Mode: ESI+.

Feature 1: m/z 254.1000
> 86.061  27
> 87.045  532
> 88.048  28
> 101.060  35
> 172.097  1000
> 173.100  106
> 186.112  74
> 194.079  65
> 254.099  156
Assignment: Tentatively 2-[acetyl(2-acetyloxyethyl)amino]ethyl acetate, CC(=O)OCCN(CCOC(C)=O)C(C)=O (C10H17NO5, [M+Na]+). Likely class: Carboxylic acids and derivatives. RT = 7.3 min.
Candidates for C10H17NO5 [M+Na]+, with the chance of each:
2-[acetyl(2-acetyloxyethyl)amino]ethyl acetate, CC(=O)OCCN(CCOC(C)=O)C(C)=O: 0.65
other: 0.35
Peaks:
254.099 C10H17NNaO5+ (precursor)
194.079 C8H13NNaO3+
186.112 C9H16NO3+
172.097 C8H14NO3+
87.045 C4H7O2+

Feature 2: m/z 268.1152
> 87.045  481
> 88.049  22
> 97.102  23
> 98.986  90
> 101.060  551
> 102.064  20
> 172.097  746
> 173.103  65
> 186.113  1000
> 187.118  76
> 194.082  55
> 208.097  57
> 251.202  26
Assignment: Ion C11H19NNaO5+, likely [M+Na]+ of C11H19NO5; structure open. Another ion of the same compound would help confirm this. RT = 7.3 min.
Peaks:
208.097 C11H14NO3+
194.082 C10H12NO3+
186.113 C9H16NO3+
172.097 C8H14NO3+
101.060 C5H9O2+
87.045 C4H7O2+

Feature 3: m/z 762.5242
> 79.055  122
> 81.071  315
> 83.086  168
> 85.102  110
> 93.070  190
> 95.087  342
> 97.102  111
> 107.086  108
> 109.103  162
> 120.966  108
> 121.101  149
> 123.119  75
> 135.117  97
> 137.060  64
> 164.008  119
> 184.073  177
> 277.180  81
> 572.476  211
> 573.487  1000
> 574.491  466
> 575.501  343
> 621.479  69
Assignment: Ion formula probably C38H78NNaO10P+. Another ion of the same compound would help confirm this. RT = 7.3 min.
Peaks:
575.501 C35H68NaO4+
277.180 C17H25O3+
164.008 C2H8NNaO4P+
137.060 C8H9O2+
135.117 C10H15+
121.101 C9H13+
107.086 C8H11+
97.102 C7H13+
93.070 C7H9+
85.102 C6H13+
83.086 C6H11+
81.071 C6H9+
79.055 C6H7+

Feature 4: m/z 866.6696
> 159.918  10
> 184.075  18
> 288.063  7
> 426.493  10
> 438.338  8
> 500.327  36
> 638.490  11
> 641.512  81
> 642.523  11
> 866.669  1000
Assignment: Ion formula probably C48H93NNaO10+. This scan alone may not settle the call. RT = 7.4 min

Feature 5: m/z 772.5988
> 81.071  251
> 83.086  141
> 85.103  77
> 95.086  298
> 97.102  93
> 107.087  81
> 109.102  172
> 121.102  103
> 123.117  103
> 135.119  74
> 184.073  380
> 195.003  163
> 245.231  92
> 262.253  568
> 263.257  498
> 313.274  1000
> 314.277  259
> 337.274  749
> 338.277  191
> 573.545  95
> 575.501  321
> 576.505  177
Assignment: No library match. No formula scored well. Fragments with one fitting formula: 123.117 C9H15+, 121.102 C9H13+, 109.102 C8H13+, 97.102 C7H13+, 95.086 C7H11+, 83.086 C6H11+, 81.071 C6H9+. RT = 7.4 min

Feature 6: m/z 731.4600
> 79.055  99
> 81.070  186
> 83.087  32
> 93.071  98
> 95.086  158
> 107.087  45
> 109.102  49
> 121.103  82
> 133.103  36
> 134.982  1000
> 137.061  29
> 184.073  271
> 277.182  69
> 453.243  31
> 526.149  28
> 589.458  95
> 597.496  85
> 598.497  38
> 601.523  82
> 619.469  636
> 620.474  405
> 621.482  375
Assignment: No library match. No formula scored well. Fragments with one fitting formula: 95.086 C7H11+, 81.070 C6H9+. RT = 7.4 min

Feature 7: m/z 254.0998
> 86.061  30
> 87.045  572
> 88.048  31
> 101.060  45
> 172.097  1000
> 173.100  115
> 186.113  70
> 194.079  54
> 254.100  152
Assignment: Tentatively 2-[acetyl(2-acetyloxyethyl)amino]ethyl acetate, CC(=O)OCCN(CCOC(C)=O)C(C)=O (C10H17NO5, [M+Na]+). Likely class: Carboxylic acids and derivatives. RT = 7.4 min.
Candidates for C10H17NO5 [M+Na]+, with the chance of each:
2-[acetyl(2-acetyloxyethyl)amino]ethyl acetate, CC(=O)OCCN(CCOC(C)=O)C(C)=O: 0.65
other: 0.35
Peaks:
254.100 C10H17NNaO5+ (precursor)
194.079 C8H13NNaO3+
186.113 C9H16NO3+
172.097 C8H14NO3+
101.060 C5H9O2+
87.045 C4H7O2+

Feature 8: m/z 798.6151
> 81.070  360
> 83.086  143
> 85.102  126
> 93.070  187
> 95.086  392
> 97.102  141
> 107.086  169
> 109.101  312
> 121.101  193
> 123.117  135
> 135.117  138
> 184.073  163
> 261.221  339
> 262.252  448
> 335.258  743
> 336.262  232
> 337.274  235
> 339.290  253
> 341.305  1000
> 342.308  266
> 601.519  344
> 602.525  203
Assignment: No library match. No formula scored well. Fragments with one fitting formula: 135.117 C10H15+, 123.117 C9H15+, 121.101 C9H13+, 109.101 C8H13+, 107.086 C8H11+, 97.102 C7H13+, 95.086 C7H11+, 93.070 C7H9+, 85.102 C6H13+, 83.086 C6H11+, 81.070 C6H9+. RT = 7.4 min

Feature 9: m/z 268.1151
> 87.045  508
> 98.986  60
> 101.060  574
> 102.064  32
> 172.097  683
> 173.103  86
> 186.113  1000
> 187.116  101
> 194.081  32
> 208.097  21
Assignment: Ion C11H19NNaO5+, likely [M+Na]+ of C11H19NO5; structure open. Another ion of the same compound would help confirm this. RT = 7.4 min.
Peaks:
186.113 C9H16NO3+
172.097 C8H14NO3+
101.060 C5H9O2+
87.045 C4H7O2+

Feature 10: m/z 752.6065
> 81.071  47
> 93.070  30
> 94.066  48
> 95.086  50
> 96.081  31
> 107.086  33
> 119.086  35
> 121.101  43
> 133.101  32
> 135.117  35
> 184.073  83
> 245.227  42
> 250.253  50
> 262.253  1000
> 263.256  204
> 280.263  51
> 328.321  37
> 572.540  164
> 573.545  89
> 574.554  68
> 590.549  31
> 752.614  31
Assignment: Tentatively the lipid HexCer 38:3;O2 (C44H81NO8, [M+H]+). RT = 7.4 min.
Peaks:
752.614 C44H82NO8+ (precursor)
573.545 C35H73O5+
572.540 C38H70NO2+
280.263 C18H34NO+
262.253 C18H32N+
250.253 C17H32N+
245.227 C18H29+
121.101 C9H13+
95.086 C7H11+
94.066 C6H8N+
81.071 C6H9+

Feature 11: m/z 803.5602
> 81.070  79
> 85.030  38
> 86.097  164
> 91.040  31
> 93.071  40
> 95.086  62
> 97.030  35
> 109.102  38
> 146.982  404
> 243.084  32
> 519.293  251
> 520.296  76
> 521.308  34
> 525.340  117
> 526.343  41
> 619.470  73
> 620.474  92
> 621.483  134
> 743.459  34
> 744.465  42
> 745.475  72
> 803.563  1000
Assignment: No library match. No formula scored well. Fragments with one fitting formula: 109.102 C8H13+, 95.086 C7H11+, 91.040 C3H7O3+, 86.097 C5H12N+, 81.070 C6H9+. RT = 7.4 min

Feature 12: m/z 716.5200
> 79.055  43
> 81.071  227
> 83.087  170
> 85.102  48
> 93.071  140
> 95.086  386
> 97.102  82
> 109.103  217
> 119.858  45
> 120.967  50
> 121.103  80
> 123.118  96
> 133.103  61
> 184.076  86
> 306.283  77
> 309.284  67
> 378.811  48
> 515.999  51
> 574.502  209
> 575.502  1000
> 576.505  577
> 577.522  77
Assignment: Ion formula probably C39H75NO8P+. This scan alone may not settle the call. RT = 7.5 min.
Peaks:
577.522 C37H69O4+
575.502 C37H67O4+
184.076 C12H10NO+
123.118 C9H15+
97.102 C7H13+
95.086 C7H11+
85.102 C6H13+
79.055 C6H7+

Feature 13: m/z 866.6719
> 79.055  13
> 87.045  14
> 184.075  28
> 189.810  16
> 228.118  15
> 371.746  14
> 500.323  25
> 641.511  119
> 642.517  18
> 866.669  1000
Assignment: Ion formula probably C48H93NNaO10+. This scan alone may not settle the call. RT = 7.5 min

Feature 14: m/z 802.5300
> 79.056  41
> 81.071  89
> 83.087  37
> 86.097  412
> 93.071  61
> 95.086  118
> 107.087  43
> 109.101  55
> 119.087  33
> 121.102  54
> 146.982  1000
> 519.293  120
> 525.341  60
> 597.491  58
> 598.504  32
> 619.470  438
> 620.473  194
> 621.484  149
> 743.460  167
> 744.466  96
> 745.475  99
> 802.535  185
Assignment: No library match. No formula scored well. Losses from the precursor: C3H9N to 743.460. Fragments with one fitting formula: 121.102 C9H13+, 109.101 C8H13+, 95.086 C7H11+, 86.097 C5H12N+, 81.071 C6H9+. RT = 7.5 min

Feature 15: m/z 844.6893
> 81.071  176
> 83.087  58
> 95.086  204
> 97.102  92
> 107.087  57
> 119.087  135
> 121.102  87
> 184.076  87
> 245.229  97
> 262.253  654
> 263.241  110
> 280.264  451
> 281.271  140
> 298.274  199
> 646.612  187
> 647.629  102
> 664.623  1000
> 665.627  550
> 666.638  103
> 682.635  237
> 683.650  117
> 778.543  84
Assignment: Tentatively the lipid HexCer 42:1;O4 (C48H93NO10, [M+H]+). RT = 7.5 min.
Peaks:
682.635 C42H84NO5+
665.627 C46H81O2+
664.623 C42H82NO4+
646.612 C42H80NO3+
298.274 C18H36NO2+
280.264 C18H34NO+
262.253 C18H32N+
184.076 C12H10NO+
121.102 C9H13+
107.087 C8H11+
97.102 C7H13+
95.086 C7H11+
81.071 C6H9+

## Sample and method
Species: Zea mays
MS platform: Q-Exactive
Method: Q-Exactive LC-MS/MS
Health: infected
Dataset: 3D-Maize I
